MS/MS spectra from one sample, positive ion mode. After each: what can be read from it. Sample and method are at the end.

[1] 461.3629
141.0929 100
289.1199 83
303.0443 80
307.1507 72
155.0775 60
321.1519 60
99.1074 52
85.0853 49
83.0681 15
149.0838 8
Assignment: Ion formula probably C29H49O4+. A better scan would help confirm this. Much of the strong signal is not assigned to this ion. Eluted at 15.9 min.

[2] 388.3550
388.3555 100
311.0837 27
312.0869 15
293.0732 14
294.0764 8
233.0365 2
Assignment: Ion formula probably C24H47NNaO+. This ion alone may not settle the call. Eluted at 16.3 min.

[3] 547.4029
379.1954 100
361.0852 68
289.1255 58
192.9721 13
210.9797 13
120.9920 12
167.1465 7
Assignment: Ion formula probably C30H59O6S+. A better scan would help confirm this. Much of the strong signal is not assigned to this ion. Eluted at 16.8 min.

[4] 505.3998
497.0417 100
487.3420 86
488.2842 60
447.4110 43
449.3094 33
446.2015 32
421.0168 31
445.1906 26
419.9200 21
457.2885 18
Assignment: Ion formula probably C30H53N2O4+. A better scan would help confirm this. Eluted at 17.0 min.

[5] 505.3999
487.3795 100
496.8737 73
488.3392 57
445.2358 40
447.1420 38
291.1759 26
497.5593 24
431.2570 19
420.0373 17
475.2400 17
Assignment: Ion formula probably C30H53N2O4+. A better scan would help confirm this. Much of the strong signal is not assigned to this ion. Eluted at 16.7 min.

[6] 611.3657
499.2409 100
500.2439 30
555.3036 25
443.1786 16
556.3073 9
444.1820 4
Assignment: Ion formula probably C40H52O3P+. Likely class: Benzene and substituted derivatives. Estimated probability 0.66. Eluted at 16.3 min.
Chance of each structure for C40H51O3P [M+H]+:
- CC(C)(C)c1ccc(OP(Oc2ccc(-c3ccccc3)cc2)Oc2ccc(C(C)(C)C)cc2C(C)(C)C)c(C(C)(C)C)c1 (in silico), p=0.10
- something else, p=0.90

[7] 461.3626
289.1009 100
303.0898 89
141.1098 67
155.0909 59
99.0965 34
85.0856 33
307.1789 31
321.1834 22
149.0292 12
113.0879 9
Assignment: Ion formula probably C29H49O4+. A better scan would help confirm this. Much of the strong signal is not assigned to this ion. Eluted at 16.9 min.

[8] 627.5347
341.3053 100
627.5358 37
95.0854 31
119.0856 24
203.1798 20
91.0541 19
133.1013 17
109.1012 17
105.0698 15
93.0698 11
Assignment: Main product ions: 341.3053 C21H41O3+, 203.1798 C15H23+, 133.1013 C10H13+, 119.0856 C9H11+, 95.0854 C7H11+, 91.0541 C7H7+. Ion formula probably C41H71O4+. Eluted at 17.0 min.

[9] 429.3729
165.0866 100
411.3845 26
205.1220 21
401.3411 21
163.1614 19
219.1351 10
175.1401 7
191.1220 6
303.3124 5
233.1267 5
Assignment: The ion is C29H49O2+. A better scan would help confirm this. Much of the strong signal is not assigned to this ion. Eluted at 15.8 min.

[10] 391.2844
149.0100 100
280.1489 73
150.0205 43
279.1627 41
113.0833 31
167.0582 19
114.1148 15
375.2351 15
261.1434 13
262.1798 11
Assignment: Ion formula probably C24H39O4+. A better scan would help confirm this. Much of the strong signal is not assigned to this ion. Eluted at 17.2 min.

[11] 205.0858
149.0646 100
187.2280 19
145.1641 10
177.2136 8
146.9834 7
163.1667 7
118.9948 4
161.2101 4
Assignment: Ion formula probably C12H13O3+. A better scan would help confirm this. Much of the strong signal is not assigned to this ion. Eluted at 16.8 min.

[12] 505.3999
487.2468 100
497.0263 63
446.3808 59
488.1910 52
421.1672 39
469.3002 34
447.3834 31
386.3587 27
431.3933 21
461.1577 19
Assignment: Ion formula probably C30H53N2O4+. A better scan would help confirm this. Much of the strong signal is not assigned to this ion. Eluted at 15.7 min.

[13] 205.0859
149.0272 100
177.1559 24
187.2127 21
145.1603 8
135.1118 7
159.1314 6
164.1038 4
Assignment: Ion formula probably C12H13O3+. May be an in-source fragment. Much of the strong signal is not assigned to this ion. Eluted at 16.0 min.

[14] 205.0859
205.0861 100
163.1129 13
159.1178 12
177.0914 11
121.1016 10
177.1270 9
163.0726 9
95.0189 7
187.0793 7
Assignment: Ion formula probably C12H13O3+. A better scan would help confirm this. Eluted at 17.1 min.

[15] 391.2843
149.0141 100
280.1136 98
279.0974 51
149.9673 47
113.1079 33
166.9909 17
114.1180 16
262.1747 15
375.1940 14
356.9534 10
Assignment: Ion formula probably C24H39O4+. A better scan would help confirm this. Much of the strong signal is not assigned to this ion. Eluted at 16.0 min.

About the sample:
Instrument: LTQ Velos ETD
Method: lipidomics LC-MS/MS positive mode
Run type: pooled QC
Title: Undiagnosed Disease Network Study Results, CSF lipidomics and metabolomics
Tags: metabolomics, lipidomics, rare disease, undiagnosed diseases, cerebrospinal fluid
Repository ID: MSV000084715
